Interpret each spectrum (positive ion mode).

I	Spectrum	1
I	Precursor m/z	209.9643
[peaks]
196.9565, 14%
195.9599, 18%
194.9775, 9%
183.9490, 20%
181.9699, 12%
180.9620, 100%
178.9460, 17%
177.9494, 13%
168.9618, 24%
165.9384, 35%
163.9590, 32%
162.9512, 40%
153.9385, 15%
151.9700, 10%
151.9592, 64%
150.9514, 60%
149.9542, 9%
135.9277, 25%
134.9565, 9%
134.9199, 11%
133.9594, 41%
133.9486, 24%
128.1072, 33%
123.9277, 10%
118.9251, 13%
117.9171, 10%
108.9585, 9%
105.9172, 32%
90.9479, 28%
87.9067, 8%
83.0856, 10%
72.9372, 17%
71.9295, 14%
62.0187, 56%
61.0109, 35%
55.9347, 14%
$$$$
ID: Reads as inorganic or metal-containing ion. Estimated probability 0.80. RT 9.5 min.

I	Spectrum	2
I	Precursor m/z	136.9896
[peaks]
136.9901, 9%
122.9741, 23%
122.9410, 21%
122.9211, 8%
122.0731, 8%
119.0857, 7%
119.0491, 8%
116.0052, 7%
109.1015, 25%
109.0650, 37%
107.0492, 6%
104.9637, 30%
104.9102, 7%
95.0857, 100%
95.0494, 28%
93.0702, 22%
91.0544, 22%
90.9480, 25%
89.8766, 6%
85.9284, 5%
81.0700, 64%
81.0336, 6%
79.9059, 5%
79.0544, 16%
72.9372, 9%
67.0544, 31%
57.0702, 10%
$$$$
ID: Mass differences fit CH4O to 104.9637, C2H6O to 90.9480. No formula scored well. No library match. RT 9.5 min.

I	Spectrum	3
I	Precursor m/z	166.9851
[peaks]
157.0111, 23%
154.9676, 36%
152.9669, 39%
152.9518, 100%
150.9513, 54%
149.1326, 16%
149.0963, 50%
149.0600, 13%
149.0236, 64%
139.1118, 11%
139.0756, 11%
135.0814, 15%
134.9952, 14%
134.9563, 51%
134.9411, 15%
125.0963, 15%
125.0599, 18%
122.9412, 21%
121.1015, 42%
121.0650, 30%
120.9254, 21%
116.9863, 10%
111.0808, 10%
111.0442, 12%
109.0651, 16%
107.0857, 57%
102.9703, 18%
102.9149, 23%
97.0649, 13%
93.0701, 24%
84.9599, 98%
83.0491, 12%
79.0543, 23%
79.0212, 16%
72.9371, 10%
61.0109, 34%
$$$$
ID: Reads as inorganic or metal-containing ion. This scan alone may not settle the call. Estimated probability 0.78. RT 9.5 min.

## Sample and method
Acquired on: Q Exactive HF
Study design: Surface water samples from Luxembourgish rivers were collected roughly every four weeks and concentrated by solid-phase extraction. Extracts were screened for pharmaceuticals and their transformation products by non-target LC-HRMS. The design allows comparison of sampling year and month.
Method: LC-HRMS Q Exactive HF, positive mode
Extract: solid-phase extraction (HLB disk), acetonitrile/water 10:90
Material: river surface water
Setting: river, Luxembourg monitoring
Data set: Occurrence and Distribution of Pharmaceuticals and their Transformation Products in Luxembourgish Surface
